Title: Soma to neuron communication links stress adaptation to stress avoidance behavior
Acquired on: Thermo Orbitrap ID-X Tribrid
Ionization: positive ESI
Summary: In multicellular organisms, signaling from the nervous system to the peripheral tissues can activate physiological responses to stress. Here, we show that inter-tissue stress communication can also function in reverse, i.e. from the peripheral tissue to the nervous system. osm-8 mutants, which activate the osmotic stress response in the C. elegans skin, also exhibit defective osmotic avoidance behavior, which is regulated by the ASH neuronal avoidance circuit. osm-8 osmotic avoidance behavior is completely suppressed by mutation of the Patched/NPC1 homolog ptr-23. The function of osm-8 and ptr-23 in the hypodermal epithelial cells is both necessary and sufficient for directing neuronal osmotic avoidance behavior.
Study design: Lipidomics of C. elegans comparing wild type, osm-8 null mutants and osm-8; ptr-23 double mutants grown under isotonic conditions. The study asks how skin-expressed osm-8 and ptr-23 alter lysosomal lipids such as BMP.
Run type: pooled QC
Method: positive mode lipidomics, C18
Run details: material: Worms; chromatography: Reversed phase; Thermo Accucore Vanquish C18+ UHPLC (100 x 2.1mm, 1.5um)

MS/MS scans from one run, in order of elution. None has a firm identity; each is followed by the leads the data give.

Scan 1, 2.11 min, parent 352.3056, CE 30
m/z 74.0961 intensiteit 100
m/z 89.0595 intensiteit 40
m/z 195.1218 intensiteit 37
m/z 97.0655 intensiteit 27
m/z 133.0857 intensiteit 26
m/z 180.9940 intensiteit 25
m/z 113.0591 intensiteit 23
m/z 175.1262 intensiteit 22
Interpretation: Ion formula C18H42NO5+; adduct and structure open. Likely class: Organooxygen compounds. A better scan would help confirm this. The spectrum may be mixed.
Peaks: 195.1218 C8H19O5+; 113.0591 C6H9O2+; 97.0655 C6H9O+

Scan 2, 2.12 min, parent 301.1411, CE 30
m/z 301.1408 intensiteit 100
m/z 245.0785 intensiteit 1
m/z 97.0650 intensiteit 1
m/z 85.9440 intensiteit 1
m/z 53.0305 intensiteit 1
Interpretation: Tentative composition C16H22NaO4+.
Peaks: 301.1408 C16H22NaO4+ precursor; 245.0785 C12H14NaO4+; 97.0650 C6H9O+

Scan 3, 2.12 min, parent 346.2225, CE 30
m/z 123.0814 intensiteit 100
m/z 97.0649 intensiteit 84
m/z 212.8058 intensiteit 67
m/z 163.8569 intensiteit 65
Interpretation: Tentative composition C17H32NO6+. A better scan would help confirm this.

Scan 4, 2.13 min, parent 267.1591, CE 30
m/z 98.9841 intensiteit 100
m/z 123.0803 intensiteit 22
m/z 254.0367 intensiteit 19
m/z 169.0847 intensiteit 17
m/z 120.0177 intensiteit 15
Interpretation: Ion formula C15H23O4+; adduct and structure open. A better scan would help confirm this. Much of the strong signal is not assigned to this ion. The spectrum may be mixed.

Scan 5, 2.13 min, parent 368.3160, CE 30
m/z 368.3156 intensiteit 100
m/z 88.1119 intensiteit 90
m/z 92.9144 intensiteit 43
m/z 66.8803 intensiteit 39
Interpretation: Ion formula C22H42NO3+; adduct and structure open. A better scan would help confirm this. The spectrum may be mixed.
Peaks: 368.3156 C22H42NO3+ precursor; 88.1119 C5H14N+

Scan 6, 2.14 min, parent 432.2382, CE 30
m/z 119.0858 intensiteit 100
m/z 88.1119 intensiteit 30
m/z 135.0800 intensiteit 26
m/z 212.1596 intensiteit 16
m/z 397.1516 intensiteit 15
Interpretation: Tentative composition C24H34NO6+. A better scan would help confirm this. The spectrum may be mixed.
Peaks: 135.0800 C9H11O+; 119.0858 C9H11+; 88.1119 C5H14N+

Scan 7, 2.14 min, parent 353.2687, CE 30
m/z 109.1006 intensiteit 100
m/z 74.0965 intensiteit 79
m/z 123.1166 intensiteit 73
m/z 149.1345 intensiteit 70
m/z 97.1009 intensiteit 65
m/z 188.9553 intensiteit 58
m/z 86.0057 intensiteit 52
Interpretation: Tentative composition C21H37O4+. A better scan would help confirm this. The spectrum may be mixed.

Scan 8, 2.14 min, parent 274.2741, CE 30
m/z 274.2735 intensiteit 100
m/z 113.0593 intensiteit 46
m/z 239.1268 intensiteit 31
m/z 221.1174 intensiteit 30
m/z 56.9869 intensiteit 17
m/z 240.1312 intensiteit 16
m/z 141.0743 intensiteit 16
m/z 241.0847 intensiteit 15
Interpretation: Tentative composition C16H36NO2+. The spectrum may be mixed.

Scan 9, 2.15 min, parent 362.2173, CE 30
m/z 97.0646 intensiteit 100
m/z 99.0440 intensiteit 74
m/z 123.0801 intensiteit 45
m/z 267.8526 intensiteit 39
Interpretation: Tentative composition C17H32NO7+.
Structure candidates for C17H28O7 [M+NH4]+, most likely first: [6-oxo-6-(2-prop-2-enoyloxyethoxy)hexyl] 6-hydroxyhexanoate, C=CC(=O)OCCOC(=O)CCCCCOC(=O)CCCCCO 0.34; Monic acid A, CC(=CC(=O)O)CC1OCC(CC2OC2C(C)C(C)O)C(O)C1O 0.06; other 0.60
Peaks: 123.0801 C8H11O+; 99.0440 C5H7O2+; 97.0646 C6H9O+

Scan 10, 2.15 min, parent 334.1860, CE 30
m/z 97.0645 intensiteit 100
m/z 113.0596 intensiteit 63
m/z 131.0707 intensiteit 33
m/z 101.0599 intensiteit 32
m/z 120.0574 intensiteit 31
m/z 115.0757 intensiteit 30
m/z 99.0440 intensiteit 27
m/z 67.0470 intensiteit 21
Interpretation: Tentative composition C15H28NO7+. A better scan would help confirm this.
Peaks: 131.0707 C6H11O3+; 120.0574 C8H8O+•; 115.0757 C6H11O2+; 113.0596 C6H9O2+; 101.0599 C5H9O2+; 99.0440 C5H7O2+; 97.0645 C6H9O+

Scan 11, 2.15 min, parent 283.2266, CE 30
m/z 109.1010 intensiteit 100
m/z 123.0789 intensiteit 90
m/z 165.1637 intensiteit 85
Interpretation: Tentative composition C17H31O3+. The spectrum may be mixed.
Peaks: 165.1637 C12H21+; 109.1010 C8H13+

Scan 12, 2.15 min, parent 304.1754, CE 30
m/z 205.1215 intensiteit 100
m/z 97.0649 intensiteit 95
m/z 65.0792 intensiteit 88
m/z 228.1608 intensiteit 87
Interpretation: [M+NH4]+ of C14H22O6; best candidate, uncertain: C=C(C)C(=O)OCCOCCOCCOC(=O)C(=C)C. A better scan would help confirm this.
Structure candidates for C14H22O6 [M+NH4]+, most likely first: C=C(C)C(=O)OCCOCCOCCOC(=O)C(=C)C 0.51; other 0.49
Peaks: 205.1215 C13H17O2+; 97.0649 C6H9O+

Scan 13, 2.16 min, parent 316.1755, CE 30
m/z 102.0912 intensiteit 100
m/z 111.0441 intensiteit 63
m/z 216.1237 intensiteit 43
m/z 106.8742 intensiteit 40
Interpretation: Tentative composition C15H26NO6+. The spectrum may be mixed.
Peaks: 111.0441 C6H7O2+; 102.0912 C5H12NO+

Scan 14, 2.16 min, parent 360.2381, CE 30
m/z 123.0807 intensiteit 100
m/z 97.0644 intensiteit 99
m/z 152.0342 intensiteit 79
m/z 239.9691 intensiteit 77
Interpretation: Tentative composition C18H34NO6+. The spectrum may be mixed.
Peaks: 152.0342 C7H6NO3+; 123.0807 C8H11O+; 97.0644 C6H9O+

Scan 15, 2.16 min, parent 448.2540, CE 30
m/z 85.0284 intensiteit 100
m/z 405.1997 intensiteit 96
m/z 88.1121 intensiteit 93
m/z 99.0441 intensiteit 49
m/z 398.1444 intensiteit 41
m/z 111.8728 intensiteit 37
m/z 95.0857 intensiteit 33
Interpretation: Ion formula C21H38NO9+; adduct and structure open. A better scan would help confirm this. The spectrum may be mixed.
Peaks: 405.1997 C18H31NO9+•; 99.0441 C5H7O2+; 95.0857 C7H11+; 88.1121 C5H14N+; 85.0284 C4H5O2+
